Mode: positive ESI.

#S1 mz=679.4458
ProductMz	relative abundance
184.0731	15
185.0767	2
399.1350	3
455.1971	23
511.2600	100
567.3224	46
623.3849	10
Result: Ion C42H64O5P+, likely [M+H]+ of C42H63O5P; structure open. Likely class: Organic phosphoric acids and derivatives. It comes off at 2230 s.

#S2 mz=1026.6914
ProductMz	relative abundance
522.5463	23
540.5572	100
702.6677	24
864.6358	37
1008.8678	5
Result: Best ion formula, uncertain: C52H100NO18+. This scan alone may not settle the call. Much of the strong signal is not assigned to this ion. It comes off at 2237 s.

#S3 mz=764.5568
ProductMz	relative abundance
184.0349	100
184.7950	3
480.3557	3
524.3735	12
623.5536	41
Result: Best ion formula, uncertain: C44H79NO7P+. This scan alone may not settle the call. It comes off at 2251 s.

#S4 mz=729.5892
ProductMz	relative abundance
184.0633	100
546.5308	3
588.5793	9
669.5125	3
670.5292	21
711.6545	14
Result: Ion C41H82N2O6P+, likely [M+H]+ of C41H81N2O6P; structure open. This scan alone may not settle the call. It comes off at 2272 s.

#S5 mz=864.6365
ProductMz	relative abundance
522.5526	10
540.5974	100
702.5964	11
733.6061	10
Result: Composition C46H90NO13+; not identified further. This scan alone may not settle the call. It comes off at 2303 s.

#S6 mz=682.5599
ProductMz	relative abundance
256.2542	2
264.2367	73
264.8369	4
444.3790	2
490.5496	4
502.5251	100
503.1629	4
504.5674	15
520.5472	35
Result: Likely inorganic or metal-containing ion. It comes off at 2308 s.

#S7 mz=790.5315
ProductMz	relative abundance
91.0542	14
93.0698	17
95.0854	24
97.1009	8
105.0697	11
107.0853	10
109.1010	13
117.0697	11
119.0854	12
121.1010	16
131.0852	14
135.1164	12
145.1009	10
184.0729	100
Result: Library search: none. Formula: undetermined. Fragments with one fitting formula: 135.1164 C10H15+, 131.0852 C10H11+, 121.1010 C9H13+, 119.0854 C9H11+, 109.1010 C8H13+, 95.0854 C7H11+, 93.0698 C7H9+, 91.0542 C7H7+. It comes off at 2317 s.

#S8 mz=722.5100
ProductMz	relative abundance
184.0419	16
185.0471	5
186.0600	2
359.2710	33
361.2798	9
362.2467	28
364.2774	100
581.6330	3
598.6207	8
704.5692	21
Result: Composition C41H73NO7P+; not identified further. Likely class: Glycerophospholipids. This scan alone may not settle the call. It comes off at 2318 s.

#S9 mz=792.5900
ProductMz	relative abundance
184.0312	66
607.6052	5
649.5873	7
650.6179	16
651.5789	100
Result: Best ion formula, uncertain: C46H83NO7P+. This scan alone may not settle the call. It comes off at 2322 s.

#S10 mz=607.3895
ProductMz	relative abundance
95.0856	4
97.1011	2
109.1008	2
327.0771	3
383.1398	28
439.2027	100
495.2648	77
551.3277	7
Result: Ion C38H56O4P+, likely [M+H]+ of C38H55O4P; structure open. Likely class: Organic phosphoric acids and derivatives. It comes off at 2323 s.
Structure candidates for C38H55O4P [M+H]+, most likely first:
  CC(C)(C)c1ccc(OP(=O)(Oc2ccc(C(C)(C)C)cc2C(C)(C)C)Oc2ccc(C(C)(C)C)cc2C(C)(C)C)cc1 (in silico), p=0.16
  (2-tert-butylphenyl) bis(2,4-ditert-butylphenyl) phosphate, CC(C)(C)c1ccc(OP(=O)(Oc2ccccc2C(C)(C)C)Oc2ccc(C(C)(C)C)cc2C(C)(C)C)c(C(C)(C)C)c1, p=0.04
  something else, p=0.80

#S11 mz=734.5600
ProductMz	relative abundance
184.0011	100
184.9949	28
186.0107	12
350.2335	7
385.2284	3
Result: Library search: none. Tentative formulas, best first: C40H82NO6P2+ 0.43. It comes off at 2335 s.

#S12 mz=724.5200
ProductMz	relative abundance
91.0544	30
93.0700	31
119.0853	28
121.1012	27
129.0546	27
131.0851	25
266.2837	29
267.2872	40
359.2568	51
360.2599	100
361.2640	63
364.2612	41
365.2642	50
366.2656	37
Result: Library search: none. Formula: undetermined. Fragments with one fitting formula: 131.0851 C10H11+, 129.0546 C6H9O3+, 121.1012 C9H13+, 119.0853 C9H11+, 93.0700 C7H9+, 91.0544 C7H7+. It comes off at 2343 s.

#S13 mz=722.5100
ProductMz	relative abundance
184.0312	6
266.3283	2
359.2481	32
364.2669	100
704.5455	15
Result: Best ion formula, uncertain: C41H73NO7P+. It comes off at 2380 s.

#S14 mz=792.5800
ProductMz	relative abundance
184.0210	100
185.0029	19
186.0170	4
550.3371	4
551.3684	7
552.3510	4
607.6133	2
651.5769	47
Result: Best ion formula, uncertain: C46H81NO7P+. The selected precursor is its M+2 isotope peak. It comes off at 2384 s.

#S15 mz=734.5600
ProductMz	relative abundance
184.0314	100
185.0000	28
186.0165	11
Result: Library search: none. Tentative formulas, best first: C40H82NO6P2+ 0.50. Top candidate: [M+H]+ of C40H81NO6P2. It comes off at 2398 s.

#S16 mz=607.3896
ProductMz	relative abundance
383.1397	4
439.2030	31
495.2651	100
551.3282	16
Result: Ion C38H56O4P+, likely [M+H]+ of C38H55O4P; structure open. Likely class: Organic phosphoric acids and derivatives. It comes off at 2399 s.
Structure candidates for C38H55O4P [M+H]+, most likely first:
  CC(C)(C)c1ccc(OP(=O)(Oc2ccc(C(C)(C)C)cc2C(C)(C)C)Oc2ccc(C(C)(C)C)cc2C(C)(C)C)cc1 (in silico), p=0.16
  (2-tert-butylphenyl) bis(2,4-ditert-butylphenyl) phosphate, CC(C)(C)c1ccc(OP(=O)(Oc2ccccc2C(C)(C)C)Oc2ccc(C(C)(C)C)cc2C(C)(C)C)c(C(C)(C)C)c1, p=0.04
  something else, p=0.80

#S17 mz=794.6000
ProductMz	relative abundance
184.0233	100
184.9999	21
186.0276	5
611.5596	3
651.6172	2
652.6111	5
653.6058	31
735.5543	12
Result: Best ion formula, uncertain: C46H85NO7P+. This scan alone may not settle the call. It comes off at 2419 s.

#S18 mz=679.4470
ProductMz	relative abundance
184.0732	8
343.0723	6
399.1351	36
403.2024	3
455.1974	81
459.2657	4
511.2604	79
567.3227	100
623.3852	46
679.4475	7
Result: Ion C42H64O5P+, likely [M+H]+ of C42H63O5P; structure open. Likely class: Organic phosphoric acids and derivatives. It comes off at 2449 s.

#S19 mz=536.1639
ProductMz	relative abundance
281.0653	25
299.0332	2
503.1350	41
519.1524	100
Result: Likely siloxane background ion. This scan alone may not settle the call. It comes off at 2453 s.

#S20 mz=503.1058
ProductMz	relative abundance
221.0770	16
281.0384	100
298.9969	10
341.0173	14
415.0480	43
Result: Likely siloxane background ion. This scan alone may not settle the call. It comes off at 2470 s.

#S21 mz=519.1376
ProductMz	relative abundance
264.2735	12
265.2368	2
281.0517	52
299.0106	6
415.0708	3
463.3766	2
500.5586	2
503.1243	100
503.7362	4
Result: Likely siloxane background ion. This scan alone may not settle the call. It comes off at 2479 s.

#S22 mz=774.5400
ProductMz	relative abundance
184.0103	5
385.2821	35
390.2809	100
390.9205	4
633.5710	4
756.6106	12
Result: Composition C45H77NO7P+; not identified further. This scan alone may not settle the call. It comes off at 2486 s.

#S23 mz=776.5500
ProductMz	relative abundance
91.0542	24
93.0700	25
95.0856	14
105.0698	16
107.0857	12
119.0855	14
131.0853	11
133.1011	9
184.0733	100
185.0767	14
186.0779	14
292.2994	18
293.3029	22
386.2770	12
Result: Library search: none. Formula: undetermined. Fragments with one fitting formula: 133.1011 C10H13+, 131.0853 C10H11+, 119.0855 C9H11+, 107.0857 C8H11+, 105.0698 C8H9+, 95.0856 C7H11+, 93.0700 C7H9+, 91.0542 C7H7+. It comes off at 2495 s.

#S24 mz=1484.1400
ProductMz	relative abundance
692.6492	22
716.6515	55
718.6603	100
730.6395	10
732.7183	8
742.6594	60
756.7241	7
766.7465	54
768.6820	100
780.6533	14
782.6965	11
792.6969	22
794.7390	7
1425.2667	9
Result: Best ion formula, uncertain: C84H161N2O14P2+. Another ion of the same compound would help confirm this. Much of the strong signal is not assigned to this ion. It comes off at 2511 s.

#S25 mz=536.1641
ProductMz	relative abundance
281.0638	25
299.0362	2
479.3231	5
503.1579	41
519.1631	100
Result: Likely siloxane background ion. This scan alone may not settle the call. It comes off at 2513 s.

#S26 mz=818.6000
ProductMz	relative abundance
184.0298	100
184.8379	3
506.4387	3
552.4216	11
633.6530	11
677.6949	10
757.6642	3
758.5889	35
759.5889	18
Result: Tentatively the lipid PC O-40:7 (C48H84NO7P, [M+H]+). This scan alone may not settle the call. It comes off at 2549 s.

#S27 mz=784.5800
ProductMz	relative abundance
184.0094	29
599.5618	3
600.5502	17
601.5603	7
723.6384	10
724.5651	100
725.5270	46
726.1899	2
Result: Best ion formula, uncertain: C44H83NO8P+. This scan alone may not settle the call. It comes off at 2572 s.

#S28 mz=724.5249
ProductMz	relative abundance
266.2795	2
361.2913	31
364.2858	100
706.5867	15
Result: Composition C41H75NO7P+; not identified further. This scan alone may not settle the call. It comes off at 2589 s.

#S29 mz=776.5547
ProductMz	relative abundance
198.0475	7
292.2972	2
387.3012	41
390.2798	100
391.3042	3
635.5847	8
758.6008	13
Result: Composition C45H79NO7P+; not identified further. Likely class: Glycerophospholipids. This scan alone may not settle the call. It comes off at 2591 s.

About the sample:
Source: Homo sapiens
Acquired on: LTQ Orbitrap Velos
Preparation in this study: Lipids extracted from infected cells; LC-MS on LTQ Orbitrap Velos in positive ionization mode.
Material: cells
Method: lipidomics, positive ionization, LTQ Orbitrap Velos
Time: 48 h post-infection
Strain: 2B4
Dose: MOI 5
Treatment: mock infection
Dataset: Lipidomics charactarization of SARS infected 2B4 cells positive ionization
